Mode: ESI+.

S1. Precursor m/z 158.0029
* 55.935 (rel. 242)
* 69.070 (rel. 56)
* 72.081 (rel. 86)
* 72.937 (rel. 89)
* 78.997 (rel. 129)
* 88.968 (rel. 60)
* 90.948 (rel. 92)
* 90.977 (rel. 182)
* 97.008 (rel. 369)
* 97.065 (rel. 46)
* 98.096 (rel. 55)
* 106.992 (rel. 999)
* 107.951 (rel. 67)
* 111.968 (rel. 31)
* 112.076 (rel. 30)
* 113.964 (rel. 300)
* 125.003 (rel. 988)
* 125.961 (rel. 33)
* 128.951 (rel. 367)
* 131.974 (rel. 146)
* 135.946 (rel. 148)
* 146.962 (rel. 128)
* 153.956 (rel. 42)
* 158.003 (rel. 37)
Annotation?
No formula scored well. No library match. Elutes at 201 s.

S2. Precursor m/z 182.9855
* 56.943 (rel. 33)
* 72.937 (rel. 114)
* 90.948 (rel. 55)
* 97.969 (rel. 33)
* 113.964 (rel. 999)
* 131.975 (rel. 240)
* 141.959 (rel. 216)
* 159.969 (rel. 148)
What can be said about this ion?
Reads as inorganic or metal-containing ion. (p = 0.80). Elutes at 169 s.

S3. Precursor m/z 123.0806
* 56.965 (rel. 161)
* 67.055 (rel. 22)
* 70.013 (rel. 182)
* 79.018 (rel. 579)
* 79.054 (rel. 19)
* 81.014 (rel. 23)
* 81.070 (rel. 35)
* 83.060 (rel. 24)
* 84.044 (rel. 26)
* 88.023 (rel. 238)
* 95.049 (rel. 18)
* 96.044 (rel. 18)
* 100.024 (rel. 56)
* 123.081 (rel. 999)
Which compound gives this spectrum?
C8H11O+; most likely C8H10O as [M+H]+. No structure assigned. Elutes at 214 s.

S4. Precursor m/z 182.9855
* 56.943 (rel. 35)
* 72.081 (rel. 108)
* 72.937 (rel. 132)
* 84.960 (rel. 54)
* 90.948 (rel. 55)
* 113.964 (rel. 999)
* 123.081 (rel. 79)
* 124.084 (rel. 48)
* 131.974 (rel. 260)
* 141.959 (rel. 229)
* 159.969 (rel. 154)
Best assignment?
Reads as inorganic or metal-containing ion. (p = 0.80). Elutes at 208 s.

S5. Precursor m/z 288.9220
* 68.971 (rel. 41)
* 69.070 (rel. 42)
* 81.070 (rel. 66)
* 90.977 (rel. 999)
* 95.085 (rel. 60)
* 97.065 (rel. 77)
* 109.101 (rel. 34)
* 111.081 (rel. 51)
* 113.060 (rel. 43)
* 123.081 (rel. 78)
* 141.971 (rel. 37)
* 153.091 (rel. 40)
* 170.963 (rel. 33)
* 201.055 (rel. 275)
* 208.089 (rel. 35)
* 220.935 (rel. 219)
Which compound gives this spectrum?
Small ions: 81.070 C6H9+. No formula scored well. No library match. Elutes at 214 s.

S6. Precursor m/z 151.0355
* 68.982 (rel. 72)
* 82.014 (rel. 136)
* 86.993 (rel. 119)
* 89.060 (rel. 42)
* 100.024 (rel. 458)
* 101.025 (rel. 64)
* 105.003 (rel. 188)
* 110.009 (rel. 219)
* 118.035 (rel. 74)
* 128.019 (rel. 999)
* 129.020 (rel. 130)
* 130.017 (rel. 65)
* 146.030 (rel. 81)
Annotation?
Probably not a sample metabolite as such: magnesium adduct ion, MgC5H7N2O2+. (p = 0.79). Elutes at 182 s.

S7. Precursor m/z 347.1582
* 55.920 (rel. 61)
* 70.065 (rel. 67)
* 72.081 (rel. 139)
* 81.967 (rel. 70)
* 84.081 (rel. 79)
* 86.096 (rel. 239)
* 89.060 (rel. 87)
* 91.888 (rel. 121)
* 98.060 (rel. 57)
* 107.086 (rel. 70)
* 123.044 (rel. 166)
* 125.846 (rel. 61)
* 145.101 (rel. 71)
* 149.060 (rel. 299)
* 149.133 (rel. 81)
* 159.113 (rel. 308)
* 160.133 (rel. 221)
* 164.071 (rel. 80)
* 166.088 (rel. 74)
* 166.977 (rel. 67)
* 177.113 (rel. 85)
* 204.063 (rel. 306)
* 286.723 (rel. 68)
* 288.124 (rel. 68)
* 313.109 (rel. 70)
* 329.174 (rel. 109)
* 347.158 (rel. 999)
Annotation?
Small ions: 159.113 C7H15N2O2+, 149.133 C11H17+, 145.101 C11H13+, 123.044 C7H7O2+, 107.086 C8H11+, 98.060 C5H8NO+, 89.060 C4H9O2+, 86.096 C5H12N+, 84.081 C5H10N+, 72.081 C4H10N+, 70.065 C4H8N+. Commonly read as 89.060 (polyethylene glycol unit), 86.096 (leucine or isoleucine immonium), 84.081 (lysine or pipecolate immonium), though other structures fit. No formula scored well. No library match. Elutes at 176 s.

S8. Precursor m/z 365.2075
* 95.085 (rel. 44) (C7H11+)
* 136.076 (rel. 98) (C8H10NO+)
* 138.092 (rel. 142) (C8H12NO+)
* 148.076 (rel. 464) (C9H10NO+)
* 149.079 (rel. 44)
* 152.071 (rel. 37)
* 166.086 (rel. 999) (C9H12NO2+)
* 167.090 (rel. 110)
* 194.082 (rel. 104) (C10H12NO3+)
* 231.149 (rel. 164) (C14H19N2O+)
* 273.160 (rel. 277) (C16H21N2O2+ loss of C3H8O3)
* 274.163 (rel. 48)
* 291.170 (rel. 179) (C16H23N2O3+ loss of C3H6O2)
* 292.174 (rel. 38)
* 301.154 (rel. 73) (C17H21N2O3+ loss of C2H8O2)
* 319.166 (rel. 59) (C17H23N2O4+ loss of C2H6O)
Identity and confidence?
Ion formula probably C19H29N2O5+. (p = 0.75). Elutes at 207 s.

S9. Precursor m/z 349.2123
* 108.081 (rel. 71) (C7H10N+)
* 126.091 (rel. 55) (C7H12NO+)
* 164.070 (rel. 94) (C9H10NO2+)
* 182.081 (rel. 125) (C9H12NO3+)
* 196.097 (rel. 205) (C10H14NO3+)
* 224.128 (rel. 999) (C12H18NO3+)
* 225.131 (rel. 150)
* 349.212 (rel. 140) (precursor)
Identity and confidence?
Ion formula probably C19H29N2O4+. This scan alone may not settle the call. (p = 0.66). Elutes at 202 s.

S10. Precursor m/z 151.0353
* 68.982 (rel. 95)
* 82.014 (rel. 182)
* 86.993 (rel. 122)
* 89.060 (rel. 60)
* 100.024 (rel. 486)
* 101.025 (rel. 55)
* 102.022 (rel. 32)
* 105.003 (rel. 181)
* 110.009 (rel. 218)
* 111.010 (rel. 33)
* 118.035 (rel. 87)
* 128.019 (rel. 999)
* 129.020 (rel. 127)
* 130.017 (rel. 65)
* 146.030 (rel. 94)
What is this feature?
Probably not a sample metabolite as such: magnesium adduct ion, MgC5H7N2O2+. (p = 0.79). Elutes at 171 s.

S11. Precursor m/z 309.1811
* 55.055 (rel. 166) (C4H7+)
* 59.050 (rel. 189) (C3H7O+)
* 69.070 (rel. 110) (C5H9+)
* 72.081 (rel. 43) (C4H10N+)
* 79.054 (rel. 62) (C6H7+)
* 81.070 (rel. 232) (C6H9+)
* 83.086 (rel. 356) (C6H11+)
* 85.065 (rel. 50) (C5H9O+)
* 95.086 (rel. 89) (C7H11+)
* 99.080 (rel. 108) (C6H11O+)
* 105.070 (rel. 89) (C8H9+)
* 107.085 (rel. 105) (C8H11+)
* 119.086 (rel. 62) (C9H11+)
* 126.053 (rel. 92)
* 126.092 (rel. 999) (C7H12NO+)
* 127.095 (rel. 67)
* 131.086 (rel. 74) (C10H11+)
* 133.102 (rel. 73) (C10H13+)
* 135.117 (rel. 55) (C10H15+)
* 138.092 (rel. 82) (C8H12NO+)
* 145.101 (rel. 103) (C11H13+)
* 149.096 (rel. 55) (C10H13O+)
* 157.101 (rel. 48) (C12H13+)
* 166.086 (rel. 694) (C9H12NO2+)
* 167.090 (rel. 79)
* 184.097 (rel. 238) (C9H14NO3+)
* 184.170 (rel. 72) (C11H22NO+)
* 206.152 (rel. 59)
* 235.169 (rel. 46) (C15H23O2+ loss of CH2N2O2)
* 251.209 (rel. 92)
* 257.190 (rel. 95)
* 275.201 (rel. 209)
* 291.170 (rel. 520) (C16H23N2O3+ loss of H2O)
* 292.174 (rel. 81)
* 293.211 (rel. 99)
* 309.181 (rel. 52) (precursor)
Best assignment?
Ion formula probably C16H25N2O4+. This scan alone may not settle the call. (p = 0.73). Elutes at 185 s.

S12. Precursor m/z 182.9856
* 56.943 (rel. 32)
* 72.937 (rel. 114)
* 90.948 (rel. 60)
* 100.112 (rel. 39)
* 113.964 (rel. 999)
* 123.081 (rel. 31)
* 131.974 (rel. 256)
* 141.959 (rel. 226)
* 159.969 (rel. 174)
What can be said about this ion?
Reads as inorganic or metal-containing ion. (p = 0.80). Elutes at 180 s.

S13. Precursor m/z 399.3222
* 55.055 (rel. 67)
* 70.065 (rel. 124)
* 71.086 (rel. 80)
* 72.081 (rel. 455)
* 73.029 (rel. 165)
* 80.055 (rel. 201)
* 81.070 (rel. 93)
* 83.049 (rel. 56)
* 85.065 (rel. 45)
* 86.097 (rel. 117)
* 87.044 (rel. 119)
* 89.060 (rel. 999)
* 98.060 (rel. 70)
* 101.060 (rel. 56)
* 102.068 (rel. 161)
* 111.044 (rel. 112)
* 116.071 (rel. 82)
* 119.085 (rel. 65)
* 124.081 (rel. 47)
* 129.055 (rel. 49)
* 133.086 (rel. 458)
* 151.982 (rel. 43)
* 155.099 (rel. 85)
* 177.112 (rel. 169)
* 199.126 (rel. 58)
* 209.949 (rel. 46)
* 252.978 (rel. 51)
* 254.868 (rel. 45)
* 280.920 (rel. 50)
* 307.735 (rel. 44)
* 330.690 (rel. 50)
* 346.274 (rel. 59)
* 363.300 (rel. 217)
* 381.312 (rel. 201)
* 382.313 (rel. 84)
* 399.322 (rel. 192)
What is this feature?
Precursor loses H2O to 381.312. Small ions: 133.086 C6H13O3+, 119.085 C9H11+, 116.071 C5H10NO2+, 111.044 C6H7O2+, 101.060 C5H9O2+, 98.060 C5H8NO+, 89.060 C4H9O2+, 87.044 C4H7O2+, 86.097 C5H12N+, 83.049 C5H7O+, 81.070 C6H9+, 73.029 C3H5O2+, 72.081 C4H10N+, 71.086 C5H11+, 70.065 C4H8N+, 55.055 C4H7+. Commonly read as 133.086 (polyethylene glycol unit), 89.060 (polyethylene glycol unit), though other structures fit. No formula scored well. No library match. Elutes at 178 s.

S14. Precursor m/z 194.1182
* 58.066 (rel. 80) (C3H8N+)
* 81.070 (rel. 63) (C6H9+)
* 82.934 (rel. 49)
* 83.930 (rel. 64)
* 85.946 (rel. 56)
* 89.060 (rel. 294)
* 93.070 (rel. 75) (C7H9+)
* 95.086 (rel. 98) (C7H11+ loss of C4H5NO2)
* 107.086 (rel. 89) (C8H11+ loss of C3H5NO2)
* 108.081 (rel. 178) (C7H10N+ loss of C4H6O2)
* 109.101 (rel. 45) (C8H13+ loss of C3H3NO2)
* 113.941 (rel. 45)
* 113.964 (rel. 102)
* 118.943 (rel. 47)
* 121.101 (rel. 83) (C9H13+ loss of C2H3NO2)
* 124.076 (rel. 102) (C7H10NO+ loss of C4H6O)
* 125.964 (rel. 129)
* 126.972 (rel. 115)
* 130.017 (rel. 96)
* 131.951 (rel. 146)
* 133.086 (rel. 66)
* 135.044 (rel. 255) (C8H7O2+ loss of C3H9N)
* 135.117 (rel. 999) (C10H15+ loss of CHNO2)
* 136.048 (rel. 47)
* 136.121 (rel. 84)
* 137.097 (rel. 76) (C9H13O+ loss of C2H3NO)
* 141.971 (rel. 151)
* 142.979 (rel. 130)
* 144.983 (rel. 45)
* 149.060 (rel. 52) (C9H9O2+ loss of C2H7N)
* 149.962 (rel. 127)
* 154.967 (rel. 54)
* 170.973 (rel. 349)
* 172.978 (rel. 221)
* 177.164 (rel. 102)
* 194.118 (rel. 719) (precursor)
Annotation?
Ion formula probably C11H16NO2+. This scan alone may not settle the call. (p = 0.84). Elutes at 183 s.

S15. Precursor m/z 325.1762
* 126.092 (rel. 56) (C7H12NO+)
* 136.076 (rel. 106) (C8H10NO+)
* 164.071 (rel. 999) (C9H10NO2+)
* 165.074 (rel. 114)
* 182.082 (rel. 651) (C9H12NO3+)
* 183.085 (rel. 68)
Annotation?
Ion formula probably C16H25N2O5+. Another ion of the same compound would help confirm this. (p = 0.59). Elutes at 175 s.

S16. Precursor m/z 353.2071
* 126.091 (rel. 41) (C7H12NO+)
* 136.076 (rel. 89) (C8H10NO+)
* 152.071 (rel. 46) (C8H10NO2+)
* 164.071 (rel. 999) (C9H10NO2+)
* 165.074 (rel. 107)
* 182.081 (rel. 797) (C9H12NO3+)
* 183.085 (rel. 95)
* 289.155 (rel. 92) (C16H21N2O3+ loss of C2H8O2)
Identity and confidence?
Ion formula probably C18H29N2O5+. (p = 0.71). Elutes at 199 s.

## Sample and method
Species: Homo sapiens
Acquired on: Q Exactive
Method: positive mode, Q Exactive
Material: stool
Clinical group: schizophrenia
Study: Schizophrenia and aging study
